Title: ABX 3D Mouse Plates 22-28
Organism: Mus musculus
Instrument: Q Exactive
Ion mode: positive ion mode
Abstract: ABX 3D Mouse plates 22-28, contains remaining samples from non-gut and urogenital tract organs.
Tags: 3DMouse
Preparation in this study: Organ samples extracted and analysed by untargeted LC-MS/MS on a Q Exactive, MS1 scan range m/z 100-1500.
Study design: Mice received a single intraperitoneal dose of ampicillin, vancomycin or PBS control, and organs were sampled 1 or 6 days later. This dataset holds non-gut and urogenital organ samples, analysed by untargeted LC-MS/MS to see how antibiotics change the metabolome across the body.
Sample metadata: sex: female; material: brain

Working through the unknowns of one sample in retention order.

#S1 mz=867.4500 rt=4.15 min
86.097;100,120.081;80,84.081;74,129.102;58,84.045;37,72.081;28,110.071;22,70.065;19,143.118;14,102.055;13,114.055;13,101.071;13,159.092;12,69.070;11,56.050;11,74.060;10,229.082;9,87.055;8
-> Small ions: 159.092 C10H11N2+, 143.118 C7H15N2O+, 129.102 C6H13N2O+, 120.081 C8H10N+, 114.055 C5H8NO2+, 110.071 C5H8N3+, 102.055 C4H8NO2+, 101.071 C4H9N2O+, 87.055 C3H7N2O+, 86.097 C5H12N+, 84.081 C5H10N+, 84.045 C4H6NO+, 74.060 C3H8NO+, 72.081 C4H10N+, 70.065 C4H8N+, 69.070 C5H9+, 56.050 C3H6N+. Formula: undetermined. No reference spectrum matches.

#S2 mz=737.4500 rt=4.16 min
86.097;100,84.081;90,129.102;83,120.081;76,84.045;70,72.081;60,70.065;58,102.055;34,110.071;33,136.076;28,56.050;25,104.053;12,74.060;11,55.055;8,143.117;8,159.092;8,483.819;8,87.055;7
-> Small ions: 159.092 C10H11N2+, 136.076 C8H10NO+, 129.102 C6H13N2O+, 120.081 C8H10N+, 110.071 C5H8N3+, 102.055 C4H8NO2+, 87.055 C3H7N2O+, 86.097 C5H12N+, 84.081 C5H10N+, 84.045 C4H6NO+, 74.060 C3H8NO+, 72.081 C4H10N+, 70.065 C4H8N+, 56.050 C3H6N+, 55.055 C4H7+. Formula: undetermined. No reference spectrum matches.

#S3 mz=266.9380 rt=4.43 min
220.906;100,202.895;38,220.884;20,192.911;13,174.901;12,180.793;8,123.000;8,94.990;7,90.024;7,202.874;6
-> Likely inorganic or metal-containing ion. Estimated probability 0.80.

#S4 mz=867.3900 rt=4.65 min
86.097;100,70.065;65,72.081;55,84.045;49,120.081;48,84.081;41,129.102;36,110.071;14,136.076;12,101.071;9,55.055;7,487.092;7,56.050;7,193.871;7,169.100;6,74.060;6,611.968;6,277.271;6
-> Small ions: 136.076 C8H10NO+, 129.102 C6H13N2O+, 120.081 C8H10N+, 110.071 C5H8N3+, 101.071 C4H9N2O+, 86.097 C5H12N+, 84.081 C5H10N+, 84.045 C4H6NO+, 74.060 C3H8NO+, 72.081 C4H10N+, 70.065 C4H8N+, 56.050 C3H6N+, 55.055 C4H7+. Formula: undetermined. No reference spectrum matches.

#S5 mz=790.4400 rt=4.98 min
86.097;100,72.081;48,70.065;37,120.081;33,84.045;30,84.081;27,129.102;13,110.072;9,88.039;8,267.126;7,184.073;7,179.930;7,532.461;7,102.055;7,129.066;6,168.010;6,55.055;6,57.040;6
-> Small ions: 129.066 C5H9N2O2+, 120.081 C8H10N+, 110.072 C5H8N3+, 102.055 C4H8NO2+, 88.039 C3H6NO2+, 86.097 C5H12N+, 84.081 C5H10N+, 84.045 C4H6NO+, 72.081 C4H10N+, 70.065 C4H8N+, 55.055 C4H7+. Formula: undetermined. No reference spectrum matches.

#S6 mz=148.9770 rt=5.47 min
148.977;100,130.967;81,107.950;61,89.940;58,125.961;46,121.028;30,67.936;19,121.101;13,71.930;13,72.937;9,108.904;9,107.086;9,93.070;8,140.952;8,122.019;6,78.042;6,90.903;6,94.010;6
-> Probably not a sample metabolite as such: iron adduct ion, FeC2H7NO3+. Estimated probability 0.97.

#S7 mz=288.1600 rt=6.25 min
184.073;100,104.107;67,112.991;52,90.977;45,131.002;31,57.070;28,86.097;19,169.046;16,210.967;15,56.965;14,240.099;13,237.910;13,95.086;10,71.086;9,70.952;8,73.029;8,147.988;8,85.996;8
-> Small ions: 104.107 C5H14NO+, 95.086 C7H11+, 86.097 C5H12N+, 73.029 C3H5O2+, 71.086 C5H11+, 57.070 C4H9+. Formula: undetermined. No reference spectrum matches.

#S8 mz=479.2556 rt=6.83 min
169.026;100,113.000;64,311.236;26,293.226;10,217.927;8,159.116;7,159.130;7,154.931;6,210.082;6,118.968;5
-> Candidate ion formulas, none certain: C26H40O6P+ (score 0.56, explains 81%). If right, neutral C26H39O6P, [M+H]+. Under C26H40O6P+: assigned ions: 293.226 C22H29+, 169.026 C4H10O5P+, 159.116 C12H15+, 113.000 CH6O4P+. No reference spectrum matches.

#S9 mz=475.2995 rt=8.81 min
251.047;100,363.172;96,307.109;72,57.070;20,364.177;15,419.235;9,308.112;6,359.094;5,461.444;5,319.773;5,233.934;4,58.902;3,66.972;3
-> [M+H]+ of C28H43O4P; best candidate, uncertain: bis(2,4-ditert-butylphenyl) hydrogen phosphate, CC(C)(C)c1ccc(OP(=O)(O)Oc2ccc(C(C)(C)C)cc2C(C)(C)C)c(C(C)(C)C)c1. Likely class: Organic phosphoric acids and derivatives. Estimated probability 0.57.
Structure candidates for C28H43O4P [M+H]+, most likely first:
- bis(2,4-ditert-butylphenyl) hydrogen phosphate, CC(C)(C)c1ccc(OP(=O)(O)Oc2ccc(C(C)(C)C)cc2C(C)(C)C)c(C(C)(C)C)c1: 0.57
- something else: 0.43
Fragment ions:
- 57.070 = C4H9+
- 251.047 = C12H12O4P+
- 307.109 = C16H20O4P+
- 363.172 = C20H28O4P+
- 419.235 = C24H36O4P+ loss of C4H8

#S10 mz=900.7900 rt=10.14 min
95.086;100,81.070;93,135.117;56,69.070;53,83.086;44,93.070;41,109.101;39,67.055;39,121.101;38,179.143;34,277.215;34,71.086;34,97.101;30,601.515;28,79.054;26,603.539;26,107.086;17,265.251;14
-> Tentative composition C57H104NO6+.

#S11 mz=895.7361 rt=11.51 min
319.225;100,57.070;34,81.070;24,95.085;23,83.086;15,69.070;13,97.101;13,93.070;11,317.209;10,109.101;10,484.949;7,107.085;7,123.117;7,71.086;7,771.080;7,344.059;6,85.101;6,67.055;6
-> Tentative composition C55H100NaO7+.
Fragment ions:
- 57.070 = C4H9+
- 67.055 = C5H7+
- 69.070 = C5H9+
- 71.086 = C5H11+
- 81.070 = C6H9+
- 83.086 = C6H11+
- 85.101 = C6H13+
- 93.070 = C7H9+
- 95.085 = C7H11+
- 97.101 = C7H13+
- 107.085 = C8H11+
- 109.101 = C8H13+
- 123.117 = C9H15+
- 317.209 = C18H30NaO3+
- 319.225 = C18H32NaO3+

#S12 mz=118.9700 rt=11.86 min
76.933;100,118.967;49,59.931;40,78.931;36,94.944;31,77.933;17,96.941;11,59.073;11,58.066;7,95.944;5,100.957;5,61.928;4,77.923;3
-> Likely inorganic or metal-containing ion. Estimated probability 0.80.

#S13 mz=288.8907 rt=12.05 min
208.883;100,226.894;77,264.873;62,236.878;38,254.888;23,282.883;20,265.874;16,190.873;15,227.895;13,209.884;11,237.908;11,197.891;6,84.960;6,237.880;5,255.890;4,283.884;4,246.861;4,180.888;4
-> Likely inorganic or metal-containing ion. Estimated probability 0.80.

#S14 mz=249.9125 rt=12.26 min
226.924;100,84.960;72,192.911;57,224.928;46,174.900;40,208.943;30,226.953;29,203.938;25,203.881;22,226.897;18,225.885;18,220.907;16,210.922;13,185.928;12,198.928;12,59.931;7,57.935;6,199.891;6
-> Likely inorganic or metal-containing ion. Estimated probability 0.80.
